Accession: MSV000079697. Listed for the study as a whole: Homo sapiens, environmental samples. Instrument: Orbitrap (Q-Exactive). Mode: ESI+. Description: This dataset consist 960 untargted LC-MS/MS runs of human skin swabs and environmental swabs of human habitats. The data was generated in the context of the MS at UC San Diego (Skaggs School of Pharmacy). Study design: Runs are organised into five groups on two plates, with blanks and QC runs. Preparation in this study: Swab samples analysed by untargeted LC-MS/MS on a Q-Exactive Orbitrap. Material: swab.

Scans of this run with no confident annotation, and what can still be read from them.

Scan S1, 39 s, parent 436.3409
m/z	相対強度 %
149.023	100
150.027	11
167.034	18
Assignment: Likely formula C26H42O4 ([M+NH4]+, ion C26H46NO4+). Likely class: Benzene and substituted derivatives.
Annotated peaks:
- 149.023: C8H5O3+
- 167.034: C8H7O4+
Candidates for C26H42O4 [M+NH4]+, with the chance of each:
- Dinonyl phthalate, CCCCCCCCCOC(=O)c1ccccc1C(=O)OCCCCCCCCC, p=0.10
- dinonan-2-yl benzene-1,3-dicarboxylate, CCCCCCCC(C)OC(=O)c1cccc(C(=O)OC(C)CCCCCCC)c1, p=0.03
- Di(2,6-dimethyl-4-heptyl) phthalate, CC(C)CC(CC(C)C)OC(=O)c1ccccc1C(=O)OC(CC(C)C)CC(C)C, p=0.03
- other, p=0.84

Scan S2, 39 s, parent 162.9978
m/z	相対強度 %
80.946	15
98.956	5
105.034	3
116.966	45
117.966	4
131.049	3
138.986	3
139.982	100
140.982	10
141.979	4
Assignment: Likely inorganic or metal-containing ion.

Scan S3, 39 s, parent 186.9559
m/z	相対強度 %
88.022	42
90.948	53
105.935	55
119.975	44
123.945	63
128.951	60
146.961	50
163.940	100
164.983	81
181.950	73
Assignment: Likely inorganic or metal-containing ion.

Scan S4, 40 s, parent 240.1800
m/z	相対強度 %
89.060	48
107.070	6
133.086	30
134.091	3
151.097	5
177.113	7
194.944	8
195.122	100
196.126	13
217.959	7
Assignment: Likely 3,6,9,12-Tetraoxatetradecan-1-ol, CCOCCOCCOCCOCCO (C10H22O5, [M+NH4]+).
Annotated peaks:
- 89.060: C4H9O2+ (loss of C6H17NO3)
- 107.070: C4H11O3+ (*OCCOCCO)
- 151.097: C6H15O4+ (*OCCOCCOCCO)
- 177.113: C8H17O4+ (loss of C2H9NO)
- 195.122: C8H19O5+ (loss of C2H7N)
Candidates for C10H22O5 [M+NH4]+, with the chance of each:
- 3,6,9,12-Tetraoxatetradecan-1-ol, CCOCCOCCOCCOCCO, p=0.73
- other, p=0.27

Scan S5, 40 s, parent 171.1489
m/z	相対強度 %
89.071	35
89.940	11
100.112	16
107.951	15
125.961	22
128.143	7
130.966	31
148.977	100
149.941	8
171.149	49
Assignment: The ion is C9H19N2O+. This scan alone may not settle the call. Some main peaks are unassigned, so the spectrum may be mixed.

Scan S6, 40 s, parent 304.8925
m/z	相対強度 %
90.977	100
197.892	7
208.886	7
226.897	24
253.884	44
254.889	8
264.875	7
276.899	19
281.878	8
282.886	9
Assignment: Likely inorganic or metal-containing ion.

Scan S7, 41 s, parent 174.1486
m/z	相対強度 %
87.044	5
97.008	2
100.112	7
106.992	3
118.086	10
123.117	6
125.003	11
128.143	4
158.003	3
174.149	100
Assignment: Likely formula C9H19NO2 ([M+H]+, ion C9H20NO2+).

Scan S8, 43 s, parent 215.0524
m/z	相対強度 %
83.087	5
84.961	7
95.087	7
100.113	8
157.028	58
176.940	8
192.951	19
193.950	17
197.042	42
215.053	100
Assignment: Tentative composition C7H12NaO6+. Possibly formed in the source.

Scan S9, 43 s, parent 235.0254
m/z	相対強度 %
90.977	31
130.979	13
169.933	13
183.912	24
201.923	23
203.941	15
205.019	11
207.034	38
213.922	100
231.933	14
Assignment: Likely inorganic or metal-containing ion.

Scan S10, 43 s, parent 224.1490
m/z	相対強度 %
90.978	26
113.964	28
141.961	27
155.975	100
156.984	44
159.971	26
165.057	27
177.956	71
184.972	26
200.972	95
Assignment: Likely inorganic or metal-containing ion.

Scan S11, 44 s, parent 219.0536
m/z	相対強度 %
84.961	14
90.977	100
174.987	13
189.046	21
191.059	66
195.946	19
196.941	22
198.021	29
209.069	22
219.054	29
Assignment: Reads as iron adduct ion (FeC5H15N4O2+).

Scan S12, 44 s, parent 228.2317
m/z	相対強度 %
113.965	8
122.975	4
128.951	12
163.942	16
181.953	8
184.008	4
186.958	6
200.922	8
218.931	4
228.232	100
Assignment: Tentative composition C14H30NO+. This scan alone may not settle the call.

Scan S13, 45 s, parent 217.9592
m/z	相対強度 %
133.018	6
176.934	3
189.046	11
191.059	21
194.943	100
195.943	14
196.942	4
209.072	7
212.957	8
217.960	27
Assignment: Likely inorganic or metal-containing ion.

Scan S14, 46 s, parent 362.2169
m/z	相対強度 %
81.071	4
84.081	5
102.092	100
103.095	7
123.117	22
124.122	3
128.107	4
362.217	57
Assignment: Ranked ion formulas (unconfirmed): C17H32NO7+ (score 0.79, explains 61%); C18H36NO2S2+ (score 0.14, explains 61%). Low-mass fragments fit 123.117 C9H15+, 102.092 C5H12NO+.

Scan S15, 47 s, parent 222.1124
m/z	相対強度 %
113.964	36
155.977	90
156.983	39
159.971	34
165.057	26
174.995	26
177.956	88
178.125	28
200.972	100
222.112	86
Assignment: The ion is C12H16NO3+. This scan alone may not settle the call. Some main peaks are unassigned, so the spectrum may be mixed.

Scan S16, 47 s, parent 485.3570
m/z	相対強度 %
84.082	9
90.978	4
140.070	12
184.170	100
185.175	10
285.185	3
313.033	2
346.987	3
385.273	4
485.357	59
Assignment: [M+H]+ of C26H48N2O6; best candidate, uncertain: CC1(C)CC(OC(=O)CCC(=O)OC2CC(C)(C)N(CCO)C(C)(C)C2)CC(C)(C)N1CCO. This scan alone may not settle the call.
Annotated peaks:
- 84.082: C5H10N+
- 184.170: C11H22NO+
- 485.357: C26H49N2O6+ (precursor)
Candidates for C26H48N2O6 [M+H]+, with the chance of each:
- CC1(C)CC(OC(=O)CCC(=O)OC2CC(C)(C)N(CCO)C(C)(C)C2)CC(C)(C)N1CCO, p=0.64
- CCON1C(C)(C)CC(OC(=O)CCC(=O)OC2CC(C)(C)N(OCC)C(C)(C)C2)CC1(C)C, p=0.03
- other, p=0.33

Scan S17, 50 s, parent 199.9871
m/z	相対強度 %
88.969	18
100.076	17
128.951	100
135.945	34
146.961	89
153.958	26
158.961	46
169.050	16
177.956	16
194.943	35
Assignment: Likely inorganic or metal-containing ion.

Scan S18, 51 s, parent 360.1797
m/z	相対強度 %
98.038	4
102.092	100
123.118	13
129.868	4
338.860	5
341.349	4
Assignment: Likely formula C20H25NO5 ([M+H]+, ion C20H26NO5+). This scan alone may not settle the call.
Annotated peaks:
- 102.092: C5H12NO+
- 123.118: C9H15+
Candidates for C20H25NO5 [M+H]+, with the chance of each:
- CCCCC(NCc1c(O)ccc2c3c(c(=O)oc12)CCCC3)C(=O)O, p=0.15
- CC(C)CC(NCc1c(O)ccc2c3c(c(=O)oc12)CCCC3)C(=O)O, p=0.07
- CCC(C)C(NCc1c(O)ccc2c3c(c(=O)oc12)CCCC3)C(=O)O, p=0.03
- other, p=0.75

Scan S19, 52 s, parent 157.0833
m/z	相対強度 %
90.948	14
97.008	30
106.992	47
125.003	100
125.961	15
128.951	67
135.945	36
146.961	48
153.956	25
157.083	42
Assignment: Tentative composition C6H14NaO3+. The call may need more than this one scan. Some main peaks are unassigned, so the spectrum may be mixed.

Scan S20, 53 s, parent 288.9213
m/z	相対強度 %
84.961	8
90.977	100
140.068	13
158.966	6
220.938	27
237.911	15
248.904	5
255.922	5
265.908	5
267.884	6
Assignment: Likely inorganic or metal-containing ion.

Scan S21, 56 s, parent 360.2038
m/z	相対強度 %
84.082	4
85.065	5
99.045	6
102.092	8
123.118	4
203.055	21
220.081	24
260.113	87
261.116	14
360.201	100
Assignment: Low-mass fragments fit 102.092 C5H12NO+, 85.065 C5H9O+.

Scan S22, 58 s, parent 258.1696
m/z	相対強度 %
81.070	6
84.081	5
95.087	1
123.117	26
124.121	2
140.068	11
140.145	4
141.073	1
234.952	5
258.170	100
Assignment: Tentative composition C13H24NO4+. This scan alone may not settle the call.
Annotated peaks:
- 81.070: C6H9+ (loss of C7H15NO4)
- 84.081: C5H10N+ (loss of C8H14O4)
- 95.087: C7H11+ (loss of C6H13NO4)
- 123.117: C9H15+ (loss of C4H9NO4)
- 258.170: C13H24NO4+ (precursor)

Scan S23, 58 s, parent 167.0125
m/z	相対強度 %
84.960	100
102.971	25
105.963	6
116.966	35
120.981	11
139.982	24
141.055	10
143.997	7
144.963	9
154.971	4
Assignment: Likely inorganic or metal-containing ion.

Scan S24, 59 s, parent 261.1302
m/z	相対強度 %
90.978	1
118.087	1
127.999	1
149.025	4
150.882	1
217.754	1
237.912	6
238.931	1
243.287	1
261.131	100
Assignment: The ion is C10H22NaO6+. This ion alone may not settle the call.

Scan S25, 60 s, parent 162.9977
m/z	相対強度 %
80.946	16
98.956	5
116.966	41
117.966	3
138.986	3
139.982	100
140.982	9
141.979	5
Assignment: Likely inorganic or metal-containing ion.

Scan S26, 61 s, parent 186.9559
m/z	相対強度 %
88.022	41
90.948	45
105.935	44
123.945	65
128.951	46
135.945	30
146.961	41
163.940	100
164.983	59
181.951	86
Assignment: Likely inorganic or metal-containing ion.

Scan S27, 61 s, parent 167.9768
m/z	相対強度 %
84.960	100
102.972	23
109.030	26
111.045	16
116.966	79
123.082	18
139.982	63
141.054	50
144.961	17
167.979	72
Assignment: Likely inorganic or metal-containing ion.

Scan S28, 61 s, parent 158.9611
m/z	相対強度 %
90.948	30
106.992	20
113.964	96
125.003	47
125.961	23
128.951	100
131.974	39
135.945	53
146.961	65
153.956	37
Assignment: Likely inorganic or metal-containing ion.

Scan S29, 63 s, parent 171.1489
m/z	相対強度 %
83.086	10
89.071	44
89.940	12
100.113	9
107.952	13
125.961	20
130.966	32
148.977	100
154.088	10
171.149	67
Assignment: Tentative composition C9H19N2O+. This scan alone may not settle the call. Some main peaks are unassigned, so the spectrum may be mixed.

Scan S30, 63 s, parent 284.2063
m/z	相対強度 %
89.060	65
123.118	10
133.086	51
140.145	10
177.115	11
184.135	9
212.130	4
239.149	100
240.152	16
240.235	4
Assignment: Likely formula C12H26O6 ([M+NH4]+, ion C12H30NO6+). This scan alone may not settle the call.
Annotated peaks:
- 89.060: C4H9O2+ (loss of C8H21NO4)
- 133.086: C6H13O3+ (loss of C6H17NO3)
- 239.149: C10H23O6+ (loss of C2H7N)
